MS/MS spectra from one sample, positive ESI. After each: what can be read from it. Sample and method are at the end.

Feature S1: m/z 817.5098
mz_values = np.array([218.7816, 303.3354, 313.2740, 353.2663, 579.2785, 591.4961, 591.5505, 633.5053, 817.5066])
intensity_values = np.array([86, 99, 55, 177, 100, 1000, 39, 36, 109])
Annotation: A weak lead: SQDG 32:0, C41H78O12S, [M+Na]+. It comes off at 11.7 min.
Assigned peaks: 313.2740 C19H37O3+; 817.5066 C41H78NaO12S+ precursor

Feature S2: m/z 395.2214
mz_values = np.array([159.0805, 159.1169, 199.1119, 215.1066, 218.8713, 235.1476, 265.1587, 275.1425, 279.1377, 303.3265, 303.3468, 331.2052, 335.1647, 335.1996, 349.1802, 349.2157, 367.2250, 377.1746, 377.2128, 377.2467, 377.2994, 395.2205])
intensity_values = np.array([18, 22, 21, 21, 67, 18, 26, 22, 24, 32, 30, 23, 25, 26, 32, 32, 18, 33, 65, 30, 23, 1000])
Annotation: Mass differences fit H2O to 377.2128, C2H6O to 349.1802. Low-mass fragments fit 159.1169 C12H15+. No confident formula. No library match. It comes off at 11.7 min.

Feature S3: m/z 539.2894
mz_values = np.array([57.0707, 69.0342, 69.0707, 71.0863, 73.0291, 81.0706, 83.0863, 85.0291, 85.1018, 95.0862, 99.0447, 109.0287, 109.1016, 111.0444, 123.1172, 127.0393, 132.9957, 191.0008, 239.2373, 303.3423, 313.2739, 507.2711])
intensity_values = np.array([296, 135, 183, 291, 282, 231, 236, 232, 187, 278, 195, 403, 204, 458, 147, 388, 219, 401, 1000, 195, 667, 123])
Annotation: Low-mass fragments fit 127.0393 C6H7O3+, 123.1172 C9H15+, 111.0444 C6H7O2+, 109.1016 C8H13+, 109.0287 C6H5O2+, 99.0447 C5H7O2+, 95.0862 C7H11+, 85.1018 C6H13+, 85.0291 C4H5O2+, 83.0863 C6H11+, 81.0706 C6H9+, 73.0291 C3H5O2+, 71.0863 C5H11+, 69.0707 C5H9+, 69.0342 C4H5O+, 57.0707 C4H9+. Tentative formulas, best first: C26H43N4O6S+, score 0.11. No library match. It comes off at 11.7 min.

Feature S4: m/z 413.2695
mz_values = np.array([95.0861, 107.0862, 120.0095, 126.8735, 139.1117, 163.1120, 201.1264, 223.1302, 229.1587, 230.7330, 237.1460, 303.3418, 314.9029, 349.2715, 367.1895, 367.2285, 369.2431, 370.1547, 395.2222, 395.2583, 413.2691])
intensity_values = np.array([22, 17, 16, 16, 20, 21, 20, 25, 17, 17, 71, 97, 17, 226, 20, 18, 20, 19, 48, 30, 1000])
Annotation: Low-mass fragments fit 107.0862 C8H11+, 95.0861 C7H11+. No confident formula. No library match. It comes off at 11.7 min.

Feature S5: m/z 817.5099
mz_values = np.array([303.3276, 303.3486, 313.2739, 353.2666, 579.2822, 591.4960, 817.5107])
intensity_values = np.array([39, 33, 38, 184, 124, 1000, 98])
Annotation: A weak lead: SQDG 32:0, C41H78O12S, [M+Na]+. It comes off at 11.8 min.
Assigned peaks: 353.2666 C19H38NaO4+; 579.2822 C25H48NaO11S+; 817.5107 C41H78NaO12S+ precursor

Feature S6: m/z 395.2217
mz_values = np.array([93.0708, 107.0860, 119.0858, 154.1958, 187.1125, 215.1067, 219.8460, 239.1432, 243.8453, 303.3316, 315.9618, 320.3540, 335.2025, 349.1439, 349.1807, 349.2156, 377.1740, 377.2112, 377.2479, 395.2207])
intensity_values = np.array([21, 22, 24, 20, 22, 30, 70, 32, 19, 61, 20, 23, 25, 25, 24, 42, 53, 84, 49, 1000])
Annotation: Mass differences fit C2H6O to 349.1807, C2H4O2 to 335.2025. Low-mass fragments fit 119.0858 C9H11+, 107.0860 C8H11+, 93.0708 C7H9+. No confident formula. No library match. It comes off at 11.8 min.

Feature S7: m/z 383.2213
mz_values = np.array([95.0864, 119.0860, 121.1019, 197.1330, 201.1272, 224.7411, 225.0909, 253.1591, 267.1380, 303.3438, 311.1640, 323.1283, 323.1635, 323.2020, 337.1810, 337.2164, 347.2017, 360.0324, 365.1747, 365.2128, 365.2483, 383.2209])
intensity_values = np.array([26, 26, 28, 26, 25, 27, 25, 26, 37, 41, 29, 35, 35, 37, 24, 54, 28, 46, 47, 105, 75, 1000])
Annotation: Mass differences fit H2O to 365.2128, 2 H2O to 347.2017, CH2O2 to 337.2164, C2H4O2 to 323.2020. Low-mass fragments fit 121.1019 C9H13+, 119.0860 C9H11+, 95.0864 C7H11+. No confident formula. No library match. It comes off at 11.8 min.

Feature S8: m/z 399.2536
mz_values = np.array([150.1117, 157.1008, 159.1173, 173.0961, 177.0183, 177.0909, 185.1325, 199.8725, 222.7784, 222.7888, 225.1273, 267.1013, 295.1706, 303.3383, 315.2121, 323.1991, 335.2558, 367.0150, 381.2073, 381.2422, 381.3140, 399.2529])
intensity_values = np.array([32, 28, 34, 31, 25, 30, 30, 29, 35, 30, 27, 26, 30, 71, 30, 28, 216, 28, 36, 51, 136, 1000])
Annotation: Low-mass fragments fit 159.1173 C12H15+. No confident formula. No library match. It comes off at 11.9 min.

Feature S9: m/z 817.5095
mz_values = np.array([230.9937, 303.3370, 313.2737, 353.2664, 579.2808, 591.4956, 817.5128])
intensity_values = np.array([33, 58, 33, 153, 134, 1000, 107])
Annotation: A weak lead: SQDG 32:0, C41H78O12S, [M+Na]+. It comes off at 11.9 min.
Assigned peaks: 353.2664 C19H38NaO4+; 817.5128 C41H78NaO12S+ precursor

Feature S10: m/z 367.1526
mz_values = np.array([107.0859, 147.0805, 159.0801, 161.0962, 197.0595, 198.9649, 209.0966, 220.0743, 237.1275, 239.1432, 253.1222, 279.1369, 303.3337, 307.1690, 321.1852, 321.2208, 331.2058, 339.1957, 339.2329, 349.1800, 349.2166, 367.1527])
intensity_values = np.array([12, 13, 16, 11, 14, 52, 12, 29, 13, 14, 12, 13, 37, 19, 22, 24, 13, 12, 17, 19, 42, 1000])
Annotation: Low-mass fragments fit 107.0859 C8H11+. No confident formula. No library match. It comes off at 11.9 min.

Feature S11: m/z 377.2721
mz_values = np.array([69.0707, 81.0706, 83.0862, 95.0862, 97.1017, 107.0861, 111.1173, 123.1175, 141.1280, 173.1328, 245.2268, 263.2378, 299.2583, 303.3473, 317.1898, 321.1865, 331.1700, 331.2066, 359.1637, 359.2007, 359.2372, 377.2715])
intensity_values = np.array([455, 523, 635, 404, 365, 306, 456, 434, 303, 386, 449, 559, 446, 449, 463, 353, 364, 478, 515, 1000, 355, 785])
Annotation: Low-mass fragments fit 173.1328 C13H17+, 141.1280 C9H17O+, 123.1175 C9H15+, 111.1173 C8H15+, 107.0861 C8H11+, 97.1017 C7H13+, 95.0862 C7H11+, 83.0862 C6H11+, 81.0706 C6H9+, 69.0707 C5H9+. No confident formula. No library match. It comes off at 12.0 min.

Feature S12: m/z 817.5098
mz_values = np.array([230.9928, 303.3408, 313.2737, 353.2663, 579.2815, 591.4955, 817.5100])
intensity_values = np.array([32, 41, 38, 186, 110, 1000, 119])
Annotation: A weak lead: SQDG 32:0, C41H78O12S, [M+Na]+. It comes off at 12.0 min.
Assigned peaks: 579.2815 C25H48NaO11S+; 817.5100 C41H78NaO12S+ precursor

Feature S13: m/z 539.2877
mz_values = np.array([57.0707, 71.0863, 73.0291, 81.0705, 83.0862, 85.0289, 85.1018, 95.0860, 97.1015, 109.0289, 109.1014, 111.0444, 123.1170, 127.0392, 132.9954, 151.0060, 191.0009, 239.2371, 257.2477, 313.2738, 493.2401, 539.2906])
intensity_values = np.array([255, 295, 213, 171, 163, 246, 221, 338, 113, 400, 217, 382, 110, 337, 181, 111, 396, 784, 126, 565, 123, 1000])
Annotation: Ion formula probably C25H47O10S+. It comes off at 12.1 min.
Assigned peaks: 57.0707 C4H9+; 71.0863 C5H11+; 73.0291 C3H5O2+; 81.0705 C6H9+; 83.0862 C6H11+; 85.0289 C4H5O2+; 85.1018 C6H13+; 95.0860 C7H11+; 97.1015 C7H13+; 109.0289 C6H5O2+; 109.1014 C8H13+; 111.0444 C6H7O2+; 123.1170 C9H15+; 127.0392 C6H7O3+; 132.9954 C4H5O3S+; 151.0060 C4H7O4S+; 191.0009 C6H7O5S+; 239.2371 C16H31O+; 257.2477 C16H33O2+; 539.2906 C25H47O10S+ precursor

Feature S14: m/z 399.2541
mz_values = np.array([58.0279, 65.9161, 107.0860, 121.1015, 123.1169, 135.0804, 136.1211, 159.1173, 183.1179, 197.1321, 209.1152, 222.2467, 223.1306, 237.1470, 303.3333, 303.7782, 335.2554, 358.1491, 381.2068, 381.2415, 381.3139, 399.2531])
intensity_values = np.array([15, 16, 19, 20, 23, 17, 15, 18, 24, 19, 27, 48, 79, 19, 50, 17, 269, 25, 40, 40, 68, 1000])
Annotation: Low-mass fragments fit 159.1173 C12H15+, 123.1169 C9H15+, 121.1015 C9H13+, 107.0860 C8H11+. No confident formula. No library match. It comes off at 12.1 min.

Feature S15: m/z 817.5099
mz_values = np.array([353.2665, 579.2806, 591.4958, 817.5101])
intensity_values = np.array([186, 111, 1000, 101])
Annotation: A weak lead: SQDG 32:0, C41H78O12S, [M+Na]+. It comes off at 12.1 min.
Assigned peaks: 353.2665 C19H38NaO4+; 817.5101 C41H78NaO12S+ precursor

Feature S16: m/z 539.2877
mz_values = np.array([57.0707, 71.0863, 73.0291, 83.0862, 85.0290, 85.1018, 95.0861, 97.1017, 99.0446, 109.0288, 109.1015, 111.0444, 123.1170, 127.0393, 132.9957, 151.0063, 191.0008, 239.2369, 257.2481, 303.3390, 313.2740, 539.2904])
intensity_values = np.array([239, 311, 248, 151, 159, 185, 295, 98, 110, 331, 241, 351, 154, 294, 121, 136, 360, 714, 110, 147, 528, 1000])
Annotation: Low-mass fragments fit 127.0393 C6H7O3+, 123.1170 C9H15+, 111.0444 C6H7O2+, 109.1015 C8H13+, 109.0288 C6H5O2+, 99.0446 C5H7O2+, 97.1017 C7H13+, 95.0861 C7H11+, 85.1018 C6H13+, 85.0290 C4H5O2+, 83.0862 C6H11+, 73.0291 C3H5O2+, 71.0863 C5H11+, 57.0707 C4H9+. No confident formula. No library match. It comes off at 12.2 min.

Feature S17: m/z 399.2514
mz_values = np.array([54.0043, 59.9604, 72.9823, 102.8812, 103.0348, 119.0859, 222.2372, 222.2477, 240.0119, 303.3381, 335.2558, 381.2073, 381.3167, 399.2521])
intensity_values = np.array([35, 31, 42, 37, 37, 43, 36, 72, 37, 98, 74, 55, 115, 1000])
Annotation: Ion formula probably C18H40O7P+. This scan alone may not settle the call. It comes off at 12.2 min.

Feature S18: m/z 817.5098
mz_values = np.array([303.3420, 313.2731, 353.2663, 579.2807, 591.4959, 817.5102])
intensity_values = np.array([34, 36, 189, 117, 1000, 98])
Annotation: A weak lead: SQDG 32:0, C41H78O12S, [M+Na]+. It comes off at 12.2 min.

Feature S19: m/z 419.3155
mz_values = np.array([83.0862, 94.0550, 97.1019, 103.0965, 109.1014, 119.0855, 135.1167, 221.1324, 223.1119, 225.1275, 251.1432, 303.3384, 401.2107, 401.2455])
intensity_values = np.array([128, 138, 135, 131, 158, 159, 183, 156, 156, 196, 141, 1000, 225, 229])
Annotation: Ion formula probably C26H43O4+. It comes off at 12.3 min.

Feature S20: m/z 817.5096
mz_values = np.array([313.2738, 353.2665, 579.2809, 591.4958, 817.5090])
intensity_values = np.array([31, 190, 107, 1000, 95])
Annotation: A weak lead: SQDG 32:0, C41H78O12S, [M+Na]+. It comes off at 12.3 min.
Assigned peaks: 353.2665 C19H38NaO4+; 817.5090 C41H78NaO12S+ precursor

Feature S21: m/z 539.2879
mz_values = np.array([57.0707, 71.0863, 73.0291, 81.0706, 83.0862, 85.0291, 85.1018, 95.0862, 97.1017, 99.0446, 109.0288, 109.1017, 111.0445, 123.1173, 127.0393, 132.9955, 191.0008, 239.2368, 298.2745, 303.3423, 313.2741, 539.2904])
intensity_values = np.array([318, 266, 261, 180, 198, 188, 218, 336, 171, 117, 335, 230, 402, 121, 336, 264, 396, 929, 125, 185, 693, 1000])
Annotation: Low-mass fragments fit 127.0393 C6H7O3+, 123.1173 C9H15+, 111.0445 C6H7O2+, 109.1017 C8H13+, 109.0288 C6H5O2+, 99.0446 C5H7O2+, 97.1017 C7H13+, 95.0862 C7H11+, 85.1018 C6H13+, 85.0291 C4H5O2+, 83.0862 C6H11+, 81.0706 C6H9+, 73.0291 C3H5O2+, 71.0863 C5H11+, 57.0707 C4H9+. No confident formula. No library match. It comes off at 12.4 min.

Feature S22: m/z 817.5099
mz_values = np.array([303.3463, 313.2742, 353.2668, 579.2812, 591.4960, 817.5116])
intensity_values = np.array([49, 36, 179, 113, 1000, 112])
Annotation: A weak lead: SQDG 32:0, C41H78O12S, [M+Na]+. It comes off at 12.5 min.
Assigned peaks: 353.2668 C19H38NaO4+; 579.2812 C25H48NaO11S+; 817.5116 C41H78NaO12S+ precursor

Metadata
Acquired on: Orbitrap QExactive HF
Preparation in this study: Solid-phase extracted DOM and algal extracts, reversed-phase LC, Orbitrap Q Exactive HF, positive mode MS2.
Run type: standard
Material: Suwannee River NOM reference standard
Data set: DOM Interlab-LCMS 2021 - lab15
